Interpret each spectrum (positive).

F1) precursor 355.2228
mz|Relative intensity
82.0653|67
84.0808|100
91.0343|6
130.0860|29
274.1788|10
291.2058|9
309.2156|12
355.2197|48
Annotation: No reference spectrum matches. Tentative formulas, best first: C18H31N2O5+ (75% of fragment height). The first would be C18H30N2O5 as [M+H]+. Under C18H31N2O5+: main product ions: 291.2058 C17H27N2O2+, 130.0860 C6H12NO2+, 84.0808 C5H10N+, 82.0653 C5H8N+. Elutes at 2.9 min.

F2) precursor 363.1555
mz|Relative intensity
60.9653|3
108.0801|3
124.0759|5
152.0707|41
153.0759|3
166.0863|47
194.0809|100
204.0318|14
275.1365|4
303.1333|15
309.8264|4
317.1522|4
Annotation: Best ion formula, uncertain: C18H23N2O6+. Elutes at 2.9 min.
Fragment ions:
m/z 303.1333 C16H19N2O4+
m/z 194.0809 C10H12NO3+
m/z 166.0863 C9H12NO2+
m/z 152.0707 C8H10NO2+
m/z 124.0759 C7H10NO+

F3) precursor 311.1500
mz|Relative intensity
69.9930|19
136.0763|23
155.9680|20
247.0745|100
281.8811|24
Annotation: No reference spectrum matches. Tentative formulas, best first: C17H19N4O2+ (67% of fragment height). The first would be C17H18N4O2 as [M+H]+. Under C17H19N4O2+: main product ions: 136.0763 C8H10NO+, 69.9930 C2NO2+. Elutes at 2.9 min.

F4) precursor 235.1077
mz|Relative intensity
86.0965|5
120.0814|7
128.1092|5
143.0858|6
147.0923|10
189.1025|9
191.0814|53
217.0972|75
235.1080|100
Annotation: Tentatively 4-(2-hydroxyethyl)-6,7-dimethyl-1H-quinoxaline-2,3-dione, Cc1cc2[nH]c(=O)c(=O)n(CCO)c2cc1C (C12H14N2O3, [M+H]+). Elutes at 2.9 min.
Fragment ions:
m/z 235.1080 C12H15N2O3+ precursor
m/z 217.0972 C12H13N2O2+
m/z 191.0814 C10H11N2O2+
m/z 189.1025 C11H13N2O+
m/z 147.0923 C9H11N2+
m/z 143.0858 C11H11+
m/z 120.0814 C8H10N+
Possible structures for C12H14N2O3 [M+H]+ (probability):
54% 4-(2-hydroxyethyl)-6,7-dimethyl-1H-quinoxaline-2,3-dione, Cc1cc2[nH]c(=O)c(=O)n(CCO)c2cc1C
46% other

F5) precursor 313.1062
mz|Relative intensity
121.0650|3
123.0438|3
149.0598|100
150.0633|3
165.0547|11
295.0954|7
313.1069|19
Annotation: Likely formula C18H16O5 ([M+H]+, ion C18H17O5+). Elutes at 3.0 min.
Fragment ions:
m/z 313.1069 C18H17O5+ precursor
m/z 295.0954 C18H15O4+
m/z 165.0547 C9H9O3+
m/z 149.0598 C9H9O2+

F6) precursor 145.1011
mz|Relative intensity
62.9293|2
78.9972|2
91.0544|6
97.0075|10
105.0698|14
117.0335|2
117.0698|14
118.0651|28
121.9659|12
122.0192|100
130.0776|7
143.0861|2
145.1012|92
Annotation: Ion formula C11H13+; adduct and structure open. This scan alone may not settle the call. Some main peaks are unassigned, so the spectrum may be mixed. Elutes at 3.0 min.

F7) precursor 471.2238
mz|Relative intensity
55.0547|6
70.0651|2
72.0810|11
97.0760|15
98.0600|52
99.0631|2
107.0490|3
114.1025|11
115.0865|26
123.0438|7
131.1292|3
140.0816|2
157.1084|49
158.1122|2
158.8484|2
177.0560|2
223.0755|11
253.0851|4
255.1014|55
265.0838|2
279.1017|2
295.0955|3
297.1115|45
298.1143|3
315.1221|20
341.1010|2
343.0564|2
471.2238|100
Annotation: Best ion formula, uncertain: C24H31N4O6+. Another ion of the same compound would help confirm this. Elutes at 3.0 min.
Fragment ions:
m/z 471.2238 C24H31N4O6+ precursor
m/z 315.1221 C18H19O5+
m/z 297.1115 C18H17O4+
m/z 255.1014 C16H15O3+
m/z 253.0851 C16H13O3+
m/z 223.0755 C15H11O2+
m/z 157.1084 C6H13N4O+
m/z 140.0816 C6H10N3O+
m/z 131.1292 C5H15N4+
m/z 123.0438 C7H7O2+
m/z 115.0865 C5H11N2O+
m/z 114.1025 C5H12N3+
m/z 107.0490 C7H7O+
m/z 98.0600 C5H8NO+
m/z 97.0760 C5H9N2+
m/z 72.0810 C4H10N+
m/z 55.0547 C4H7+

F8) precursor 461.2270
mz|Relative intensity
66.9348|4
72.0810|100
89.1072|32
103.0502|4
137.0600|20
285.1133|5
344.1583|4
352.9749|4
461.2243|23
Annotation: Best ion formula, uncertain: C24H33N2O7+. Another ion of the same compound would help confirm this. Elutes at 3.0 min.
Fragment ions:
m/z 461.2243 C24H33N2O7+ precursor
m/z 285.1133 C17H17O4+
m/z 137.0600 C8H9O2+
m/z 89.1072 C4H13N2+
m/z 72.0810 C4H10N+

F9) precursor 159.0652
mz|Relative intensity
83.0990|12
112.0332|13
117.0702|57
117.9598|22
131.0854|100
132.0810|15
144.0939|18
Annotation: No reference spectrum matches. No formula scored well. Elutes at 3.0 min.

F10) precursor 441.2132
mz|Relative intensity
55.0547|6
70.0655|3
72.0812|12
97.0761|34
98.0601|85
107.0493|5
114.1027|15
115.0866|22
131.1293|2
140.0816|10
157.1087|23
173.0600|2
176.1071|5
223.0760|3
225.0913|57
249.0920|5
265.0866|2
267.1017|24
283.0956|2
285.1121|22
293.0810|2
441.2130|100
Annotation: Likely formula C23H28N4O5 ([M+H]+, ion C23H29N4O5+). Elutes at 3.0 min.
Fragment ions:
m/z 441.2130 C23H29N4O5+ precursor
m/z 285.1121 C17H17O4+
m/z 267.1017 C17H15O3+
m/z 249.0920 C17H13O2+
m/z 225.0913 C15H13O2+
m/z 176.1071 C11H14NO+
m/z 157.1087 C6H13N4O+
m/z 140.0816 C6H10N3O+
m/z 115.0866 C5H11N2O+
m/z 114.1027 C5H12N3+
m/z 107.0493 C7H7O+
m/z 98.0601 C5H8NO+
m/z 97.0761 C5H9N2+
m/z 72.0812 C4H10N+
m/z 55.0547 C4H7+
Possible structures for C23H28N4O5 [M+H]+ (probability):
13% N=C(N)NCCCCNC(=O)C1c2cc(CCC(=O)O)ccc2OC1c1ccc(O)cc1 (in silico)
3% N=C(N)NCCCCNC(=O)C1C(c2ccc(O)cc2)C(C(=O)O)C1c1ccc(O)cc1 (in silico)
84% other

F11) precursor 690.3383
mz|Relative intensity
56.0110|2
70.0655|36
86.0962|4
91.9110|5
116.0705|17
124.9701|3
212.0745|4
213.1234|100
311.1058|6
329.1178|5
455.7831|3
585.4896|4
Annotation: Likely formula C30H51N5O11S ([M+H]+, ion C30H52N5O11S+). Elutes at 3.1 min.
Fragment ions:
m/z 213.1234 C10H17N2O3+
m/z 212.0745 C10H14NO2S+
m/z 116.0705 C5H10NO2+
m/z 70.0655 C4H8N+
Possible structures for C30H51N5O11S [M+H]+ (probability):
20% CSCCC(NCC(=O)C(O)C(O)C(O)CO)C(=O)NC(C)C(=O)NC(CC(C)C)C(=O)N1CCCC1C(=O)N1CCCC1C(=O)O (in silico)
80% other

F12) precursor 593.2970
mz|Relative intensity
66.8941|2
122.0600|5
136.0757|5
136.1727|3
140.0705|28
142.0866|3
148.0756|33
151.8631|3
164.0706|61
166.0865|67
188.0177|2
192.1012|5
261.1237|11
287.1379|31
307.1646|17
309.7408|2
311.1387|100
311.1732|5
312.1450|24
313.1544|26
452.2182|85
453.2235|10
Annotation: Likely formula C32H40N4O7 ([M+H]+, ion C32H41N4O7+). Elutes at 3.1 min.
Fragment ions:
m/z 452.2182 C25H30N3O5+
m/z 313.1544 C18H21N2O3+
m/z 311.1387 C18H19N2O3+
m/z 307.1646 C16H23N2O4+
m/z 287.1379 C16H19N2O3+
m/z 261.1237 C14H17N2O3+
m/z 192.1012 C11H14NO2+
m/z 166.0865 C9H12NO2+
m/z 164.0706 C9H10NO2+
m/z 148.0756 C9H10NO+
m/z 140.0705 C7H10NO2+
m/z 136.0757 C8H10NO+
m/z 122.0600 C7H8NO+

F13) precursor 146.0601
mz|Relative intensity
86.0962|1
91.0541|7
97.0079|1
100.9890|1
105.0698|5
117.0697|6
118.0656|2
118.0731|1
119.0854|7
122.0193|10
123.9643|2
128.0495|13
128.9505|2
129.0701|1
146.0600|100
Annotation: Ion formula C9H8NO+; adduct and structure open. Elutes at 3.2 min.

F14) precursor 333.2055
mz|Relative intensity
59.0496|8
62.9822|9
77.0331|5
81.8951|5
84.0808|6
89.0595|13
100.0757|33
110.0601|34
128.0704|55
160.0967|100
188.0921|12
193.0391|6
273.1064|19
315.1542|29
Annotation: Ion formula C20H29O4+; adduct and structure open. This scan alone may not settle the call. Some main peaks are unassigned, so the spectrum may be mixed. Elutes at 3.2 min.

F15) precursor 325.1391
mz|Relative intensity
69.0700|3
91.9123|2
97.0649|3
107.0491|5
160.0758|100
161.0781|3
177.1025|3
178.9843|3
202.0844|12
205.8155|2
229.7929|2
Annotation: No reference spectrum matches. Tentative formulas, best first: C15H21N2O6+ (70% of fragment height). The first would be C15H20N2O6 as [M+H]+. Under C15H21N2O6+: assigned ions: 160.0758 C10H10NO+, 107.0491 C7H7O+. Elutes at 3.2 min.

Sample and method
Species: Mus musculus
Instrument: Q Exactive
Time: day 48
Latitude and longitude as deposited: 40.10 N, 107.25 W
Material: feces
Strain: C57BL/6N
Social defeat: SD
Treatment: vehicle (borate-buffered saline)
Method: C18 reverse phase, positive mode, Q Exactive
Setting: normal light:dark cycle
Title: ONR Primary - Stool
Tags: GNPS, stool, sleep, metabolomics
